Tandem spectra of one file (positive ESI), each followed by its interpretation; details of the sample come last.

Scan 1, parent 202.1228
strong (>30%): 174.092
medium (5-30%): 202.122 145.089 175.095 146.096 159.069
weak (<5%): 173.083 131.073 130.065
Tentatively 6-ethoxy-2,4-dimethylquinoline, CCOc1ccc2nc(C)cc(C)c2c1 (C13H15NO, [M+H]+). Likely class: Quinolines and derivatives. Estimated probability 0.68. Retention 4.1 min.
Fragment ions: 202.122 C13H16NO+ (precursor); 174.092 C11H12NO+ loss of C2H4; 145.089 C10H11N+•
Chance of each structure for C13H15NO [M+H]+: 6-ethoxy-2,4-dimethylquinoline, CCOc1ccc2nc(C)cc(C)c2c1 (0.68); none of these (0.32)

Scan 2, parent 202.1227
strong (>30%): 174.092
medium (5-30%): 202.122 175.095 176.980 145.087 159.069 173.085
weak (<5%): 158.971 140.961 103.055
Tentatively 6-ethoxy-2,4-dimethylquinoline, CCOc1ccc2nc(C)cc(C)c2c1 (C13H15NO, [M+H]+). Likely class: Quinolines and derivatives. Estimated probability 0.67. Retention 4.3 min.
Fragment ions: 202.122 C13H16NO+ (precursor); 174.092 C11H12NO+ loss of C2H4
Chance of each structure for C13H15NO [M+H]+: 6-ethoxy-2,4-dimethylquinoline, CCOc1ccc2nc(C)cc(C)c2c1 (0.67); none of these (0.33)

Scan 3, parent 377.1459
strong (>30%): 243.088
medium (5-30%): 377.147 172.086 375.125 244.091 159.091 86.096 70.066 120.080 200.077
[M+H]+ of C17H20N4O6, probably Riboflavin, Cc1cc2nc3c(=O)[nH]c(=O)nc-3n(CC(O)C(O)C(O)CO)c2cc1C. Likely class: Pteridines and derivatives. This scan alone may not settle the call. Estimated probability 0.81. Retention 3.7 min.
Fragment ions: 377.147 C17H21N4O6+ (precursor); 243.088 C12H11N4O2+ from *n1c2nc(=O)[nH]c(=O)c-2nc2cc(C)c(C)cc21; 172.086 C10H10N3+; 70.066 C4H8N+
Chance of each structure for C17H20N4O6 [M+H]+: Riboflavin, Cc1cc2nc3c(=O)[nH]c(=O)nc-3n(CC(O)C(O)C(O)CO)c2cc1C (0.81); none of these (0.19)

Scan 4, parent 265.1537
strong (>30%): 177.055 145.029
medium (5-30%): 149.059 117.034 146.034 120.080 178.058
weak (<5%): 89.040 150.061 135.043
Tentatively Valylphenylalanine, CC(C)C(N)C(=O)NC(Cc1ccccc1)C(=O)O or a related isomer (C14H20N2O3, [M+H]+). Likely class: Carboxylic acids and derivatives. This scan alone may not settle the call. Estimated probability 0.68. Retention 3.5 min.
Fragment ions: 177.055 C10H9O3+ loss of C4H12N2; 149.059 C9H9O2+ loss of C5H12N2O; 145.029 C9H5O2+ loss of C5H16N2O; 120.080 C8H10N+ loss of C6H11NO3; 117.034 C8H5O+ loss of C6H16N2O2
Chance of each structure for C14H20N2O3 [M+H]+: Valylphenylalanine, CC(C)C(N)C(=O)NC(Cc1ccccc1)C(=O)O (0.68); none of these (0.32)

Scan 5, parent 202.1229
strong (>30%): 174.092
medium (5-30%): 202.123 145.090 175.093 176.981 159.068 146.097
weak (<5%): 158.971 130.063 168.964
Tentatively 6-ethoxy-2,4-dimethylquinoline, CCOc1ccc2nc(C)cc(C)c2c1 (C13H15NO, [M+H]+). Likely class: Quinolines and derivatives. Estimated probability 0.67. Retention 4.3 min.
Fragment ions: 202.123 C13H16NO+ (precursor); 174.092 C11H12NO+ loss of C2H4; 146.097 C10H12N+ loss of C3H4O; 145.090 C10H11N+•
Chance of each structure for C13H15NO [M+H]+: 6-ethoxy-2,4-dimethylquinoline, CCOc1ccc2nc(C)cc(C)c2c1 (0.67); none of these (0.33)

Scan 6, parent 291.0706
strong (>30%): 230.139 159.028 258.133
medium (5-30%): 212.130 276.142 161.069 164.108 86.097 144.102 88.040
Composition C10H12N4NaO5+; not identified further. Some main peaks are unassigned, so the spectrum may be mixed. Retention 0.9 min.

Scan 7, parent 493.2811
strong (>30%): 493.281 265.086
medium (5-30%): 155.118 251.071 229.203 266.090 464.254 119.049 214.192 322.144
Tentatively O=C1C2c3cc(ccc3OC2c2ccc(O)cc2)C2CC(O)=NCCCN1CCCCNCCCN2 or a related isomer (C28H36N4O4, [M+H]+). Likely class: 2-arylbenzofuran flavonoids. Estimated probability 0.51. Retention 3.8 min.
Fragment ions: 493.281 C28H37N4O4+ (precursor); 464.254 C27H34N3O4+ loss of CH3N; 322.144 C20H20NO3+ loss of C8H17N3O; 265.086 C17H13O3+; 251.071 C16H11O3+; 229.203 C11H25N4O+; 214.192 C11H24N3O+; 155.118 C8H15N2O+; 119.049 C8H7O+
Chance of each structure for C28H36N4O4 [M+H]+: O=C1C2c3cc(ccc3OC2c2ccc(O)cc2)C2CC(O)=NCCCN1CCCCNCCCN2 (0.35); O=C1CC2NCCCNCCCCN(CCCN1)C(=O)C=Cc1ccc(O)c(c1)Oc1ccc2cc1 (0.12); O=C1CC2NCCCNCCCCN(CCCN1)C(=O)C1c3c(cccc32)OC1c1ccc(O)cc1 (0.11); O=C1CC2NCCCCNCCCN(CCCN1)C(=O)C1c3cc2ccc3OC1c1ccc(O)cc1 (0.06); none of these (0.36)

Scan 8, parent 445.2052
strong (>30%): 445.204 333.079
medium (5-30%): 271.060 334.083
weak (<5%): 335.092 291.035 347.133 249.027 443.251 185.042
Tentatively 1-Octen-3-yl primeveroside, C=CC(CCCCC)OC1OC(COC2OCC(O)C(O)C2O)C(O)C(O)C1O or a related isomer (C19H34O10, [M+Na]+). This scan alone may not settle the call. Estimated probability 0.60. Retention 4.5 min.
Fragment ions: 445.204 C19H34NaO10+ (precursor); 347.133 C13H24NaO9+ loss of C6H10O; 333.079 C11H18NaO10+ loss of C8H16
Chance of each structure for C19H34O10 [M+Na]+: 1-Octen-3-yl primeveroside, C=CC(CCCCC)OC1OC(COC2OCC(O)C(O)C2O)C(O)C(O)C1O (0.31); none of these (0.69)

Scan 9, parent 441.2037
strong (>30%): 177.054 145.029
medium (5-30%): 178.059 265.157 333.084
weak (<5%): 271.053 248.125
[M+H]+ of C24H28N2O6, probably Diferuloyl putrescine, COc1cc(C=CC(=O)NCCCCNC(=O)C=Cc2ccc(O)c(OC)c2)ccc1O. This scan alone may not settle the call. Estimated probability 0.75. Retention 4.7 min.
Fragment ions: 177.054 C10H9O3+ feruloyl acylium; 145.029 C9H5O2+
Chance of each structure for C24H28N2O6 [M+H]+: Diferuloyl putrescine, COc1cc(C=CC(=O)NCCCCNC(=O)C=Cc2ccc(O)c(OC)c2)ccc1O (0.75); none of these (0.25)

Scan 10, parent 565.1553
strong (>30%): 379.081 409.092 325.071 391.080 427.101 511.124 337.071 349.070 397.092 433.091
Composition C26H29O14+; not identified further. Retention 3.8 min.

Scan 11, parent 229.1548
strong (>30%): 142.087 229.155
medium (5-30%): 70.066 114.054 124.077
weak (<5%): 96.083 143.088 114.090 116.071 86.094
Composition C11H21N2O3+; not identified further. This scan alone may not settle the call. Estimated probability 0.96. Retention 0.6 min.
Fragment ions: 229.155 C11H21N2O3+ (precursor); 142.087 C7H12NO2+ loss of C4H9NO; 70.066 C4H8N+ loss of C7H13NO3
Chance of each structure for C11H20N2O3 [M]+: Tmap, CC(C(=O)N1CCCC1C(=O)[O-])[N+](C)(C)C (0.25); none of these (0.75)

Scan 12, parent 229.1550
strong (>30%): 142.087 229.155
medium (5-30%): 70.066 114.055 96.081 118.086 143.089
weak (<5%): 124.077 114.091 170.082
Tentatively Tmap, CC(C(=O)N1CCCC1C(=O)[O-])[N+](C)(C)C (C11H21N2O3, [M]+). Estimated probability 0.68. Retention 0.5 min.
Fragment ions: 229.155 C11H21N2O3+ (precursor); 142.087 C7H12NO2+ loss of C4H9NO; 118.086 C5H12NO2+ loss of C6H9NO; 114.091 C6H12NO+ loss of C5H9NO2; 114.055 C5H8NO2+ loss of C6H13NO; 96.081 C6H10N+ loss of C5H11NO3
Chance of each structure: Tmap, CC(C(=O)N1CCCC1C(=O)[O-])[N+](C)(C)C as [M]+ (0.68); C[N+](C)(C)CCC(=O)N1CCCC1C(=O)O as [M]+ (in silico) (0.03); none of these (0.29)

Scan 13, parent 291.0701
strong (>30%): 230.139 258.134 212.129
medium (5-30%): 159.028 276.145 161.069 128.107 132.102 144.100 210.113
Composition C10H12N4NaO5+; not identified further. Some main peaks are unassigned, so the spectrum may be mixed. Retention 0.9 min.

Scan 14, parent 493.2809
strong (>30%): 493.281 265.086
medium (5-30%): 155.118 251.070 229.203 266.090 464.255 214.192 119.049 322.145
Tentatively O=C1C2c3cc(ccc3OC2c2ccc(O)cc2)C2CC(O)=NCCCN1CCCCNCCCN2 or a related isomer (C28H36N4O4, [M+H]+). Likely class: 2-arylbenzofuran flavonoids. Estimated probability 0.51. Retention 3.8 min.
Fragment ions: 493.281 C28H37N4O4+ (precursor); 464.255 C27H34N3O4+ loss of CH3N; 322.145 C20H20NO3+ loss of C8H17N3O; 265.086 C17H13O3+; 251.070 C16H11O3+; 229.203 C11H25N4O+; 214.192 C11H24N3O+; 155.118 C8H15N2O+; 119.049 C8H7O+
Chance of each structure for C28H36N4O4 [M+H]+: O=C1C2c3cc(ccc3OC2c2ccc(O)cc2)C2CC(O)=NCCCN1CCCCNCCCN2 (0.35); O=C1CC2NCCCNCCCCN(CCCN1)C(=O)C=Cc1ccc(O)c(c1)Oc1ccc2cc1 (0.12); O=C1CC2NCCCNCCCCN(CCCN1)C(=O)C1c3c(cccc32)OC1c1ccc(O)cc1 (0.11); O=C1CC2NCCCCNCCCN(CCCN1)C(=O)C1c3cc2ccc3OC1c1ccc(O)cc1 (0.06); none of these (0.36)

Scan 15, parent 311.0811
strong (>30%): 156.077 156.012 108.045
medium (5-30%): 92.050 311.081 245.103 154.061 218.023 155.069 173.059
[M+H]+ of C12H14N4O4S, probably Sulfadimethoxine, COc1cc(NS(=O)(=O)c2ccc(N)cc2)nc(OC)n1. Likely class: Benzene and substituted derivatives. Estimated probability 0.79. Retention 4.6 min.
Fragment ions: 311.081 C12H15N4O4S+ (precursor); 245.103 C12H13N4O2+ loss of H2O2S; 218.023 C6H8N3O4S+ from *S(=O)(=O)Nc1cc(OC)nc(OC)n1; 156.077 C6H10N3O2+ from *Nc1cc(OC)nc(OC)n1; 156.012 C6H6NO2S+ from *S(=O)(=O)c1ccc(N)cc1; 154.061 C6H8N3O2+ from *Nc1cc(OC)nc(OC)n1; 108.045 C6H6NO+; 92.050 C6H6N+ from *c1ccc(N)cc1
Chance of each structure for C12H14N4O4S [M+H]+: Sulfadimethoxine, COc1cc(NS(=O)(=O)c2ccc(N)cc2)nc(OC)n1 (0.79); sulphamoprine, COc1cc(OC)nc(NS(=O)(=O)c2ccc(N)cc2)n1 (0.09); Sulfadoxine, COc1ncnc(NS(=O)(=O)c2ccc(N)cc2)c1OC (0.05); none of these (0.07)

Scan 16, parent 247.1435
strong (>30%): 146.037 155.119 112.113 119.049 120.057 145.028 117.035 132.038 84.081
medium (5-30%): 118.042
Ranked ion formulas (unconfirmed): C14H19N2O2+ (score 0.16, explains 55%). Small ions: 155.119 C8H15N2O+, 112.113 C7H14N+, 84.081 C5H10N+. Retention 3.8 min.

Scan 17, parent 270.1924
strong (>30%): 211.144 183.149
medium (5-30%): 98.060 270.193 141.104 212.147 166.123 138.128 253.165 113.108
Tentatively cyclo(L-Leu-Arg), CC(C)CC1NC(=O)C(CCCNC(=N)N)NC1=O or a related isomer (C12H23N5O2, [M+H]+). Likely class: Carboxylic acids and derivatives. Estimated probability 0.53. Retention 3.2 min.
Fragment ions: 270.193 C12H24N5O2+ (precursor); 211.144 C11H19N2O2+ loss of CH5N3; 183.149 C10H19N2O+ loss of C2H5N3O; 166.123 C10H16NO+ loss of C2H8N4O; 138.128 C9H16N+ loss of C3H8N4O2; 113.108 C6H13N2+ loss of C6H11N3O2; 98.060 C5H8NO+ loss of C7H16N4O
Chance of each structure for C12H23N5O2 [M+H]+: cyclo(L-Leu-Arg), CC(C)CC1NC(=O)C(CCCNC(=N)N)NC1=O (0.37); CCC(C)C1NC(=O)C(CCCNC(=N)N)NC1=O (in silico) (0.05); none of these (0.58)

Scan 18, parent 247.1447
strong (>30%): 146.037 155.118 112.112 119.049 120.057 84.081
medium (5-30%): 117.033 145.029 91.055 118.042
Ranked ion formulas (unconfirmed): C14H19N2O2+ (score 0.52, explains 77%). Assuming C14H19N2O2+: fragments: 155.118 C8H15N2O+, 145.029 C9H5O2+, 119.049 C8H7O+, 117.033 C8H5O+, 112.112 C7H14N+, 91.055 C7H7+, 84.081 C5H10N+. Retention 3.8 min.

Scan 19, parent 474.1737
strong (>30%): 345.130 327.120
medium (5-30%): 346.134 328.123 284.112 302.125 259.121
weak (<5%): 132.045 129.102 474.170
[M+H]+ of C20H23N7O7, probably Folinic acid, Nc1nc(=O)c2c([nH]1)NCC(CNc1ccc(C(=O)NC(CCC(=O)O)C(=O)O)cc1)N2C=O. Likely class: Carboxylic acids and derivatives. Estimated probability 0.75. Retention 3.3 min.
Fragment ions: 474.170 C20H24N7O7+ (precursor); 345.130 C15H17N6O4+ loss of C5H7NO3; 284.112 C9H14N7O4+ loss of C11H10O3; 132.045 C8H6NO+; 129.102 C6H13N2O+
Chance of each structure for C20H23N7O7 [M+H]+: Folinic acid, Nc1nc(=O)c2c([nH]1)NCC(CNc1ccc(C(=O)NC(CCC(=O)O)C(=O)O)cc1)N2C=O (0.75); CN1C(=O)c2nc(N)nc(=O)n2CC1CNc1ccc(C(=O)NC(CCC(=O)O)C(=O)O)cc1 (0.05); 10-Formyltetrahydrofolate, Nc1nc2c(c(=O)[nH]1)NC(CN(C=O)c1ccc(C(=O)NC(CCC(=O)O)C(=O)O)cc1)CN2 (0.03); none of these (0.17)

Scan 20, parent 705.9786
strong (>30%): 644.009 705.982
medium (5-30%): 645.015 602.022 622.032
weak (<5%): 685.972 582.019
Unknown. Retention 1.9 min.

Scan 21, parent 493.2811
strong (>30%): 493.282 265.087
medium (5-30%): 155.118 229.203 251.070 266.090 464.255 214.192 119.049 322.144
Tentatively O=C1C2c3cc(ccc3OC2c2ccc(O)cc2)C2CC(O)=NCCCN1CCCCNCCCN2 or a related isomer (C28H36N4O4, [M+H]+). Estimated probability 0.51. Retention 3.8 min.
Fragment ions: 493.282 C28H37N4O4+ (precursor); 464.255 C27H34N3O4+ loss of CH3N; 322.144 C20H20NO3+ loss of C8H17N3O; 265.087 C17H13O3+; 251.070 C16H11O3+; 229.203 C11H25N4O+; 214.192 C11H24N3O+; 155.118 C8H15N2O+; 119.049 C8H7O+
Chance of each structure for C28H36N4O4 [M+H]+: O=C1C2c3cc(ccc3OC2c2ccc(O)cc2)C2CC(O)=NCCCN1CCCCNCCCN2 (0.35); O=C1CC2NCCCNCCCCN(CCCN1)C(=O)C=Cc1ccc(O)c(c1)Oc1ccc2cc1 (0.12); O=C1CC2NCCCNCCCCN(CCCN1)C(=O)C1c3c(cccc32)OC1c1ccc(O)cc1 (0.11); O=C1CC2NCCCCNCCCN(CCCN1)C(=O)C1c3cc2ccc3OC1c1ccc(O)cc1 (0.06); none of these (0.36)

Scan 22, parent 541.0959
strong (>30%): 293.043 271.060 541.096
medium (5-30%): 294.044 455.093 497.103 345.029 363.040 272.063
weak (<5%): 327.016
Likely Malonylgenistin, O=C(O)CC(=O)OCC1OC(Oc2cc(O)c3c(=O)c(-c4ccc(O)cc4)coc3c2)C(O)C(O)C1O or a close isomer (C24H22O13, [M+Na]+). Estimated probability 0.75. Retention 4.4 min.
Fragment ions: 541.096 C24H22NaO13+ (precursor); 293.043 C15H10NaO5+; 271.060 C15H11O5+
Chance of each structure for C24H22O13 [M+Na]+: Malonylgenistin, O=C(O)CC(=O)OCC1OC(Oc2cc(O)c3c(=O)c(-c4ccc(O)cc4)coc3c2)C(O)C(O)C1O (0.23); O=C(O)CC(=O)OCC1OC(Oc2cc(O)c3c(=O)cc(-c4ccc(O)cc4)oc3c2)C(O)C(O)C1O (0.16); none of these (0.61)

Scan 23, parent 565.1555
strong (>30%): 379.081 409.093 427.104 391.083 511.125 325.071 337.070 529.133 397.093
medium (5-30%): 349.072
Composition C26H29O14+; not identified further. Likely class: Flavonoids. Estimated probability 1.00. Retention 3.8 min.
Fragment ions: 529.133 C26H25O12+ loss of 2 H2O; 511.125 C26H23O11+ loss of 3 H2O; 427.104 C22H19O9+ loss of C4H10O5; 397.093 C21H17O8+ loss of C5H12O6; 337.070 C19H13O6+; 325.071 C18H13O6+

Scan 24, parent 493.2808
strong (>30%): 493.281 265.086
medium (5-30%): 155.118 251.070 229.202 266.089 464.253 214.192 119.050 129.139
Tentatively O=C1C2c3cc(ccc3OC2c2ccc(O)cc2)C2CC(O)=NCCCN1CCCCNCCCN2 or a related isomer (C28H36N4O4, [M+H]+). Estimated probability 0.51. Retention 3.7 min.
Fragment ions: 493.281 C28H37N4O4+ (precursor); 265.086 C17H13O3+; 229.202 C11H25N4O+; 214.192 C11H24N3O+; 155.118 C8H15N2O+; 129.139 C7H17N2+; 119.050 C8H7O+
Chance of each structure for C28H36N4O4 [M+H]+: O=C1C2c3cc(ccc3OC2c2ccc(O)cc2)C2CC(O)=NCCCN1CCCCNCCCN2 (0.35); O=C1CC2NCCCNCCCCN(CCCN1)C(=O)C=Cc1ccc(O)c(c1)Oc1ccc2cc1 (0.12); O=C1CC2NCCCNCCCCN(CCCN1)C(=O)C1c3c(cccc32)OC1c1ccc(O)cc1 (0.11); O=C1CC2NCCCCNCCCN(CCCN1)C(=O)C1c3cc2ccc3OC1c1ccc(O)cc1 (0.06); none of these (0.36)

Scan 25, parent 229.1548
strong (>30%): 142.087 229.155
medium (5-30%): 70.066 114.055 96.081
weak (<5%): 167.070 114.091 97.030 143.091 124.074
Tentatively Tmap, CC(C(=O)N1CCCC1C(=O)[O-])[N+](C)(C)C (C11H21N2O3, [M]+). Estimated probability 0.67. Retention 0.7 min.
Fragment ions: 229.155 C11H21N2O3+ (precursor); 142.087 C7H12NO2+ loss of C4H9NO; 114.091 C6H12NO+ loss of C5H9NO2; 114.055 C5H8NO2+ loss of C6H13NO; 96.081 C6H10N+ loss of C5H11NO3; 70.066 C4H8N+ loss of C7H13NO3
Chance of each structure: Tmap, CC(C(=O)N1CCCC1C(=O)[O-])[N+](C)(C)C as [M]+ (0.67); C[N+](C)(C)CCC(=O)N1CCCC1C(=O)O as [M]+ (in silico) (0.03); none of these (0.30)

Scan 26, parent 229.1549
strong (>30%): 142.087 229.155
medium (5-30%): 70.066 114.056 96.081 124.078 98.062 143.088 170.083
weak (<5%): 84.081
Composition C11H21N2O3+; not identified further. This scan alone may not settle the call. Estimated probability 0.96. Retention 0.7 min.
Fragment ions: 229.155 C11H21N2O3+ (precursor); 142.087 C7H12NO2+ loss of C4H9NO; 114.056 C5H8NO2+ loss of C6H13NO; 96.081 C6H10N+ loss of C5H11NO3; 70.066 C4H8N+ loss of C7H13NO3
Chance of each structure for C11H20N2O3 [M]+: Tmap, CC(C(=O)N1CCCC1C(=O)[O-])[N+](C)(C)C (0.25); none of these (0.75)

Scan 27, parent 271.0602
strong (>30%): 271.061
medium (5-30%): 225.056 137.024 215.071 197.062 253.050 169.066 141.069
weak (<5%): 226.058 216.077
Composition C15H11O5+; not identified further. Estimated probability 1.00. Retention 4.3 min.
Fragment ions: 271.061 C15H11O5+ (precursor); 253.050 C15H9O4+ loss of H2O; 215.071 C13H11O3+ loss of C2O2; 169.066 C12H9O+ loss of C3H2O4; 141.069 C11H9+ loss of C4H2O5; 137.024 C7H5O3+ loss of C8H6O2

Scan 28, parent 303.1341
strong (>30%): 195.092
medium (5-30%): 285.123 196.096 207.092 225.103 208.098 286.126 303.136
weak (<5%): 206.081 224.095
Tentatively Aspergillspin B, OCC(O)C(O)CC(O)c1nccc2c1[nH]c1ccccc12 (C16H18N2O4, [M+H]+). Likely class: Harmala alkaloids. Estimated probability 0.62. Retention 3.5 min.
Fragment ions: 303.136 C16H19N2O4+ (precursor); 285.123 C16H17N2O3+ loss of H2O; 225.103 C14H13N2O+ loss of C2H6O3; 208.098 C11H14NO3+ loss of C5H5NO; 207.092 C14H11N2+ loss of C2H8O4; 195.092 C13H11N2+ loss of C3H8O4
Chance of each structure for C16H18N2O4 [M+H]+: Aspergillspin B, OCC(O)C(O)CC(O)c1nccc2c1[nH]c1ccccc12 (0.62); none of these (0.38)

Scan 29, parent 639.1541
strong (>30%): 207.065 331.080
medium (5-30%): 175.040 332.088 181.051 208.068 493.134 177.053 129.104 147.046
C28H31O17+; most likely C28H30O17 as [M+H]+. No structure assigned. Likely class: Organooxygen compounds. This scan alone may not settle the call. Estimated probability 0.75. Retention 4.2 min.
Fragment ions: 493.134 C23H25O12+ loss of C5H6O5; 207.065 C11H11O4+; 181.051 C9H9O4+; 175.040 C10H7O3+

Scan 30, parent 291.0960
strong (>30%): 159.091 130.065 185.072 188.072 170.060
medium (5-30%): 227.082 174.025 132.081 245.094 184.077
Small ions: 132.081 C9H10N+, 130.065 C9H8N+. Retention 4.0 min.

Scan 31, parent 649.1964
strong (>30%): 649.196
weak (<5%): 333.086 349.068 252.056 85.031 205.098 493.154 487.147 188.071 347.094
C25H38NaO18+; most likely C25H38O18 as [M+Na]+. No structure assigned. This scan alone may not settle the call. Estimated probability 0.90. Retention 3.0 min.
Fragment ions: 649.196 C25H38NaO18+ (precursor); 493.154 C18H30NaO14+ loss of C7H8O4; 487.147 C21H27O13+ loss of C4H11NaO5; 347.094 C12H20NaO10+

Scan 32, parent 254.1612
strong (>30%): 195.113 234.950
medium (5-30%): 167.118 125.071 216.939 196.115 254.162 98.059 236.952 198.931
Tentatively Verpacamide A, NC(N)=NCCCC1NC(=O)C2CCCN2C1=O or a related isomer (C11H19N5O2, [M+H]+). Estimated probability 0.68. Retention 1.8 min.
Fragment ions: 254.162 C11H20N5O2+ (precursor); 195.113 C10H15N2O2+ loss of CH5N3; 167.118 C9H15N2O+ loss of C2H5N3O; 125.071 C6H9N2O+ loss of C5H11N3O; 98.059 C5H8NO+ loss of C6H12N4O
Chance of each structure for C11H19N5O2 [M+H]+: Verpacamide A, NC(N)=NCCCC1NC(=O)C2CCCN2C1=O (0.68); none of these (0.32)

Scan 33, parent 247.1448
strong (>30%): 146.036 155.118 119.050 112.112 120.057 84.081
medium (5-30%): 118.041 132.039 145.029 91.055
Ranked ion formulas (unconfirmed): C14H19N2O2+ (score 0.42, explains 81%). Small ions: 155.118 C8H15N2O+, 112.112 C7H14N+, 91.055 C7H7+, 84.081 C5H10N+. Retention 3.8 min.

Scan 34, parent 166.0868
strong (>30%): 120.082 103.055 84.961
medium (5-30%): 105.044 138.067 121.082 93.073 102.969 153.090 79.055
[M+H]+ of C9H11NO2, probably Phenylalanine, NC(Cc1ccccc1)C(=O)O. Likely class: Carboxylic acids and derivatives. Estimated probability 0.90. Retention 3.4 min.
Fragment ions: 138.067 C8H10O2+•; 120.082 C8H10N+ phenylalanine immonium; 103.055 C8H7+ loss of CH5NO2; 79.055 C6H7+ from *c1ccccc1
Chance of each structure for C9H11NO2 [M+H]+: Phenylalanine, NC(Cc1ccccc1)C(=O)O (0.90); none of these (0.10)

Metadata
Source: Mus musculus
Mass spectrometer: maXis
Preparation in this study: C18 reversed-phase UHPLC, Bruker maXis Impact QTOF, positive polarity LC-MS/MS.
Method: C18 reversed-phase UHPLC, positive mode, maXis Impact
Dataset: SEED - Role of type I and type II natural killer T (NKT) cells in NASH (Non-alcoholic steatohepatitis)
